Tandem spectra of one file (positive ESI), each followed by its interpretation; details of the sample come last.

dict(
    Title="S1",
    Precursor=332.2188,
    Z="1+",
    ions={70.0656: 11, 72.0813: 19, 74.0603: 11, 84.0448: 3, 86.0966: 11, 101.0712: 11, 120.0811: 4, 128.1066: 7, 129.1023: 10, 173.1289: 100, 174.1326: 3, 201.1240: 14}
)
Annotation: C15H30N3O5+; most likely C15H29N3O5 as [M+H]+. No structure assigned. Estimated probability 0.96. RT 1.9 min.
Assigned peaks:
  70.0656: C4H8N+
  72.0813: C4H10N+
  74.0603: C3H8NO+
  86.0966: C5H12N+
  101.0712: C4H9N2O+
  128.1066: C7H14NO+
  129.1023: C6H13N2O+
  173.1289: C8H17N2O2+
  201.1240: C9H17N2O3+
Possible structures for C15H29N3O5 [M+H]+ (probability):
  Thr-Val-Leu, CC(C)CC(NC(=O)C(NC(=O)C(N)C(C)O)C(C)C)C(=O)O (20%)
  Thr-Val-Ile, CCC(C)C(NC(=O)C(NC(=O)C(N)C(C)O)C(C)C)C(=O)O (14%)
  something else (66%)

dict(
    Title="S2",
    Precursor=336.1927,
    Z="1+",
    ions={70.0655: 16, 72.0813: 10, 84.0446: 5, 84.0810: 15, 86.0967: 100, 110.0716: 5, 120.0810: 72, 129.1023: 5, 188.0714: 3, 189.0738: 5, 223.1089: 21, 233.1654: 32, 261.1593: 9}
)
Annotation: Tentatively Leu-Phe-Gly, CC(C)CC(N)C(=O)NC(Cc1ccccc1)C(=O)NCC(=O)O or a related isomer (C17H25N3O4, [M+H]+). Class: Polypeptides. Estimated probability 0.52. RT 2.1 min.
Assigned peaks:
  70.0655: C4H8N+
  72.0813: C4H10N+
  84.0446: C4H6NO+
  84.0810: C5H10N+
  86.0967: C5H12N+
  110.0716: C5H8N3+
  120.0810: C8H10N+
  129.1023: C6H13N2O+
  223.1089: C11H15N2O3+
  233.1654: C14H21N2O+
  261.1593: C15H21N2O2+ (C2H5NO2 lost)
Possible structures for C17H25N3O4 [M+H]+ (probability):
  Leu-Phe-Gly, CC(C)CC(N)C(=O)NC(Cc1ccccc1)C(=O)NCC(=O)O (38%)
  Ile-Phe-Gly, CCC(C)C(N)C(=O)NC(Cc1ccccc1)C(=O)NCC(=O)O (7%)
  something else (55%)

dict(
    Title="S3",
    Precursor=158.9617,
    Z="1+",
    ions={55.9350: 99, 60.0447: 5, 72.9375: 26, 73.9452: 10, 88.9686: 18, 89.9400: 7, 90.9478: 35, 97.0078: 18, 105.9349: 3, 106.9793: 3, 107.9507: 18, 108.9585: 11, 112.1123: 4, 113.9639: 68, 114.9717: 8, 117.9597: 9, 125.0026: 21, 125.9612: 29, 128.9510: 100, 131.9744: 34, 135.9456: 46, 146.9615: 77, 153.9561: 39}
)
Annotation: Reads as inorganic or metal-containing ion. Estimated probability 0.80. RT 1.6 min.

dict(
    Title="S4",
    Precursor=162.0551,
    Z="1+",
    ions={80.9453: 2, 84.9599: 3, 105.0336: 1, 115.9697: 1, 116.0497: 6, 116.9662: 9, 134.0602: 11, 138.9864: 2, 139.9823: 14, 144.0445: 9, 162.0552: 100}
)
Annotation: C9H8NO2+; most likely C9H7NO2 as [M+H]+. No structure assigned. RT 1.4 min.

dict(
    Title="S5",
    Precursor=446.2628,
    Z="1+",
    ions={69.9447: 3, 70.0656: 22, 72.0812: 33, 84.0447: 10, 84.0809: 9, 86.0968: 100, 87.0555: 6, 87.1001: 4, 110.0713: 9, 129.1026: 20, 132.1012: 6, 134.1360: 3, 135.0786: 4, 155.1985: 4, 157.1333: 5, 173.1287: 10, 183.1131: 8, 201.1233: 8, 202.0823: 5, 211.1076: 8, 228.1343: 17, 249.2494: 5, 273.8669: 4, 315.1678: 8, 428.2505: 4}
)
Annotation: C19H36N5O7+; most likely C19H35N5O7 as [M+H]+. No structure assigned. This scan alone may not settle the call. Estimated probability 0.85. RT 2.1 min.
Assigned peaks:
  70.0656: C4H8N+
  72.0812: C4H10N+
  84.0447: C4H6NO+
  84.0809: C5H10N+
  86.0968: C5H12N+
  87.0555: C3H7N2O+
  110.0713: C5H8N3+
  129.1026: C6H13N2O+
  157.1333: C8H17N2O+
  173.1287: C8H17N2O2+
  183.1131: C9H15N2O2+
  201.1233: C9H17N2O3+
  202.0823: C7H12N3O4+
  211.1076: C10H15N2O3+
  228.1343: C10H18N3O3+
  428.2505: C19H34N5O6+ (H2O lost)

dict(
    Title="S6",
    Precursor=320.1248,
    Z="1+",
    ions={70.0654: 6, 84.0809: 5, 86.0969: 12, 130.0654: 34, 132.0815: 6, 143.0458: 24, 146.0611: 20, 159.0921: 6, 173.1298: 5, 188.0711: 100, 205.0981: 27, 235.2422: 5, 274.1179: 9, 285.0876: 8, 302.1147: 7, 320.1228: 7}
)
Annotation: Tentatively aspartyltryptophan, NC(CC(=O)O)C(=O)NC(Cc1c[nH]c2ccccc12)C(=O)O or a related isomer (C15H17N3O5, [M+H]+). Estimated probability 0.58. RT 1.6 min.
Assigned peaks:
  70.0654: C4H8N+
  84.0809: C5H10N+
  86.0969: C5H12N+
  130.0654: C9H8N+
  132.0815: C9H10N+
  143.0458: C5H7N2O3+
  146.0611: C9H8NO+
  159.0921: C10H11N2+
  188.0711: C11H10NO2+
  205.0981: C11H13N2O2+
  274.1179: C14H16N3O3+ (CH2O2 lost)
  285.0876: C15H13N2O4+ (H2O + NH3 lost)
  302.1147: C15H16N3O4+ (H2O lost)
  320.1228: precursor
Possible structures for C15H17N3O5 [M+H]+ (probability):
  aspartyltryptophan, NC(CC(=O)O)C(=O)NC(Cc1c[nH]c2ccccc12)C(=O)O (58%)
  NC(CC(=O)NC(Cc1c[nH]c2ccccc12)C(=O)O)C(=O)O (4%)
  something else (38%)

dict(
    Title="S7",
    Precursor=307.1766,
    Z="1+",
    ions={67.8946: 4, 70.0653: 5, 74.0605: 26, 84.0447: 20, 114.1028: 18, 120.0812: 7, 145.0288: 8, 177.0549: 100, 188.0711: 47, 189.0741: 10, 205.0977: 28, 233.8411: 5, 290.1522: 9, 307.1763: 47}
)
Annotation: [M+H]+ of C15H22N4O3; best candidate, uncertain: Feruloyl agmatine, COc1cc(C=CC(=O)NCCCCNC(=N)N)ccc1O. Estimated probability 0.55. RT 1.6 min.
Assigned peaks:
  70.0653: C4H8N+
  74.0605: C3H8NO+
  84.0447: C4H6NO+
  114.1028: C5H12N3+
  120.0812: C8H10N+
  145.0288: C9H5O2+
  177.0549: C10H9O3+
  188.0711: C11H10NO2+
  205.0977: C11H13N2O2+
  307.1763: precursor
Possible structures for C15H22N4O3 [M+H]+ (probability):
  Feruloyl agmatine, COc1cc(C=CC(=O)NCCCCNC(=N)N)ccc1O (55%)
  something else (45%)

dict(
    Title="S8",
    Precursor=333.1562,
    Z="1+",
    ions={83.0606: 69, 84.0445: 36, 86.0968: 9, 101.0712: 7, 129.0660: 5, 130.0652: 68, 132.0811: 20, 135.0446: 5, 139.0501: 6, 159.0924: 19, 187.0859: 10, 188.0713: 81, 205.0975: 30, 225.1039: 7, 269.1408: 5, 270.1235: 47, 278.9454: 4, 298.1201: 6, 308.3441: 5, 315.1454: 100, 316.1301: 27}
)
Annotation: Tentatively Glutaminyl-tryptophan, NC(=O)CCC(N)C(=O)NC(Cc1c[nH]c2ccccc12)C(=O)O or a related isomer (C16H20N4O4, [M+H]+). Estimated probability 0.65. RT 1.4 min.
Assigned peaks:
  83.0606: C4H7N2+
  84.0445: C4H6NO+
  86.0968: C5H12N+
  101.0712: C4H9N2O+
  129.0660: C5H9N2O2+
  130.0652: C9H8N+
  132.0811: C9H10N+
  135.0446: C8H7O2+
  139.0501: C6H7N2O2+
  159.0924: C10H11N2+
  187.0859: C11H11N2O+
  188.0713: C11H10NO2+
  205.0975: C11H13N2O2+
  269.1408: C15H17N4O+ (CH2O2 + H2O lost)
  270.1235: C15H16N3O2+ (CH5NO2 lost)
  298.1201: C16H16N3O3+ (H2O + NH3 lost)
  315.1454: C16H19N4O3+ (H2O lost)
  316.1301: C16H18N3O4+ (NH3 lost)
Possible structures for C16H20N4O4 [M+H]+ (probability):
  Glutaminyl-tryptophan, NC(=O)CCC(N)C(=O)NC(Cc1c[nH]c2ccccc12)C(=O)O (65%)
  NC(=O)C(N)CCC(=O)NC(Cc1c[nH]c2ccccc12)C(=O)O (4%)
  something else (31%)

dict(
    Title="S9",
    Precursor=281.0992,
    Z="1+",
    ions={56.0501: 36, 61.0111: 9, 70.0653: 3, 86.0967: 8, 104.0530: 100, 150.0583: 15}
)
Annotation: Tentatively H-met-met-oh, CSCCC(N)C(=O)NC(CCSC)C(=O)O or a related isomer (C10H20N2O3S2, [M+H]+). Class: Carboxylic acids and derivatives. Estimated probability 0.52. RT 2.0 min.
Assigned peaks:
  56.0501: C3H6N+
  61.0111: C2H5S+
  86.0967: C5H12N+
  104.0530: C4H10NS+
  150.0583: C5H12NO2S+
Possible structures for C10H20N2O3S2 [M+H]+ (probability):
  H-met-met-oh, CSCCC(N)C(=O)NC(CCSC)C(=O)O (43%)
  something else (57%)

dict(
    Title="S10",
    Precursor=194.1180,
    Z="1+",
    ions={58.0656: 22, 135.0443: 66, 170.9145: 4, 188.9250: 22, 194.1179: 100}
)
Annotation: Tentatively (4-carboxyphenyl)methyl-trimethylazanium, C[N+](C)(C)Cc1ccc(C(=O)O)cc1 or a related isomer (C11H16NO2, [M]+). Class: Benzene and substituted derivatives. Estimated probability 0.52. RT 1.5 min.
Assigned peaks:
  58.0656: C3H8N+
  135.0443: C8H7O2+ (C3H9N lost)
  194.1179: precursor
Possible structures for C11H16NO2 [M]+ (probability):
  (4-carboxyphenyl)methyl-trimethylazanium, C[N+](C)(C)Cc1ccc(C(=O)O)cc1 (43%)
  (3-carboxyphenyl)methyl-trimethylazanium, C[N+](C)(C)Cc1cccc(C(=O)O)c1 (3%)
  something else (54%)

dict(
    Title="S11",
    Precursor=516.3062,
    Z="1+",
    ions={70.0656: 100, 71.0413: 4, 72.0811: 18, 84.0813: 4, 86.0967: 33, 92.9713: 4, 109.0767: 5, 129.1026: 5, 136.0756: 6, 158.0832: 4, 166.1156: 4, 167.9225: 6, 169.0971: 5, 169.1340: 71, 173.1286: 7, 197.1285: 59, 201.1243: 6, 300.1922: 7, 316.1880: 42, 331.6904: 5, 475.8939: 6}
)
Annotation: Low-mass fragments fit 173.1286 C8H17N2O2+, 169.1340 C9H17N2O+, 109.0767 C6H9N2+, 86.0967 C5H12N+, 72.0811 C4H10N+, 70.0656 C4H8N+. Tentative formulas, best first: C28H42N3O6+ 0.11. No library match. RT 2.1 min.

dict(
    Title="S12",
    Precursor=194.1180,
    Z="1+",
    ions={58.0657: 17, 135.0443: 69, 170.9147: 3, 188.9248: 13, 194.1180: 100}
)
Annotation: Tentatively (4-carboxyphenyl)methyl-trimethylazanium, C[N+](C)(C)Cc1ccc(C(=O)O)cc1 or a related isomer (C11H16NO2, [M]+). Class: Benzene and substituted derivatives. Estimated probability 0.51. RT 2.0 min.
Assigned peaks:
  58.0657: C3H8N+
  135.0443: C8H7O2+ (C3H9N lost)
  194.1180: precursor
Possible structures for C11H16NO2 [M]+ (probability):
  (4-carboxyphenyl)methyl-trimethylazanium, C[N+](C)(C)Cc1ccc(C(=O)O)cc1 (43%)
  (3-carboxyphenyl)methyl-trimethylazanium, C[N+](C)(C)Cc1cccc(C(=O)O)c1 (3%)
  something else (54%)

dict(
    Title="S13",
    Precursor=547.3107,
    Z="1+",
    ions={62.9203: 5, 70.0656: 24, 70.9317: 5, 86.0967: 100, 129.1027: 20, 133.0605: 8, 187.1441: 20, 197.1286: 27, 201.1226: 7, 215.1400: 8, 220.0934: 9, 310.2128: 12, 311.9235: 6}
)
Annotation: Low-mass fragments fit 129.1027 C6H13N2O+, 86.0967 C5H12N+, 70.0656 C4H8N+. No confident formula. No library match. RT 2.1 min.

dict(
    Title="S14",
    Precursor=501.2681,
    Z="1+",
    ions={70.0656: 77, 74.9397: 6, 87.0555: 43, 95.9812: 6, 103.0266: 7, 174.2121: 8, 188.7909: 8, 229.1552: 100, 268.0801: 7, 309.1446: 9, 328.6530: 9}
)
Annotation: Low-mass fragments fit 87.0555 C3H7N2O+, 70.0656 C4H8N+. Tentative formulas, best first: C24H38N4NaO6+ 0.12. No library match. RT 1.9 min.

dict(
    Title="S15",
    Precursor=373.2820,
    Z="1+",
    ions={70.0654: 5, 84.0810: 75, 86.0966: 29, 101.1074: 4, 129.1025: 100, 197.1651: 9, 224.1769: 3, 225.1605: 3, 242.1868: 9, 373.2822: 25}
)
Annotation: Tentatively Leu-Lys-Leu, CC(C)CC(N)C(=O)NC(CCCCN)C(=O)NC(CC(C)C)C(=O)O or a related isomer (C18H36N4O4, [M+H]+). Estimated probability 0.52. RT 1.9 min.
Assigned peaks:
  70.0654: C4H8N+
  84.0810: C5H10N+
  86.0966: C5H12N+
  101.1074: C5H13N2+
  129.1025: C6H13N2O+
  197.1651: C11H21N2O+
  242.1868: C12H24N3O2+
  373.2822: precursor

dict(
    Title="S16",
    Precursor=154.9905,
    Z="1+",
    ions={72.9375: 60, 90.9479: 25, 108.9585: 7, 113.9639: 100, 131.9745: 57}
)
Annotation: Reads as inorganic or metal-containing ion. Estimated probability 0.80. RT 2.0 min.

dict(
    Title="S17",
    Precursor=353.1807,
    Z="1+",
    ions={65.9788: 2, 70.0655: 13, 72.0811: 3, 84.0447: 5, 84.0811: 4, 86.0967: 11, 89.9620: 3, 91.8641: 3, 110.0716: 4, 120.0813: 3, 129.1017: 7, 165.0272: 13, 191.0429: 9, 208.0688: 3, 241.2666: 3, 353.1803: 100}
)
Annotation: Low-mass fragments fit 120.0813 C8H10N+, 110.0716 C5H8N3+, 86.0967 C5H12N+, 84.0811 C5H10N+, 84.0447 C4H6NO+, 72.0811 C4H10N+, 70.0655 C4H8N+. No confident formula. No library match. RT 2.1 min.

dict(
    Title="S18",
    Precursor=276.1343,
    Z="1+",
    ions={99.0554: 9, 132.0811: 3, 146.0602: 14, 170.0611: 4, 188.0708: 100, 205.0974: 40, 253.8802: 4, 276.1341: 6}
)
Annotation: Likely Alanyl-tryptophan, CC(N)C(=O)NC(Cc1c[nH]c2ccccc12)C(=O)O or a close isomer (C14H17N3O3, [M+H]+). Class: Carboxylic acids and derivatives. Estimated probability 0.72. RT 1.4 min.
Assigned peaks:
  99.0554: C4H7N2O+
  146.0602: C9H8NO+
  188.0708: C11H10NO2+ (C3H8N2O lost)
  205.0974: C11H13N2O2+ (C3H5NO lost)
  276.1341: precursor
Possible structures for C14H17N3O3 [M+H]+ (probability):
  Alanyl-tryptophan, CC(N)C(=O)NC(Cc1c[nH]c2ccccc12)C(=O)O (72%)
  something else (28%)

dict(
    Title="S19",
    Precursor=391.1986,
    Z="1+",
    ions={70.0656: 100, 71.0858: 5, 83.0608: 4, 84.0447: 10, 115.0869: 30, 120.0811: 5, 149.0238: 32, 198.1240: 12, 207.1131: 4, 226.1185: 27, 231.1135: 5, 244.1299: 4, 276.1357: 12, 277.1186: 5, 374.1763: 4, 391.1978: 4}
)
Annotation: Likely Pro-Gln-Phe, NC(=O)CCC(NC(=O)C1CCCN1)C(=O)NC(Cc1ccccc1)C(=O)O or a close isomer (C19H26N4O5, [M+H]+). Class: Carboxylic acids and derivatives. Estimated probability 0.76. RT 1.8 min.
Assigned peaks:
  70.0656: C4H8N+
  71.0858: C5H11+
  83.0608: C4H7N2+
  84.0447: C4H6NO+
  115.0869: C5H11N2O+
  120.0811: C8H10N+
  149.0238: C8H5O3+
  198.1240: C9H16N3O2+
  226.1185: C10H16N3O3+
  231.1135: C13H15N2O2+
  244.1299: C10H18N3O4+
  277.1186: C14H17N2O4+
  391.1978: precursor
Possible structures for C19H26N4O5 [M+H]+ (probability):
  Pro-Gln-Phe, NC(=O)CCC(NC(=O)C1CCCN1)C(=O)NC(Cc1ccccc1)C(=O)O (76%)
  something else (24%)

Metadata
Species: Mus musculus
Instrument: Q Exactive
Run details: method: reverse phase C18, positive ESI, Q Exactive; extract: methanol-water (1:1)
Title: ABX 3D Mouse Plates 1-16
Keywords: 3DMouse
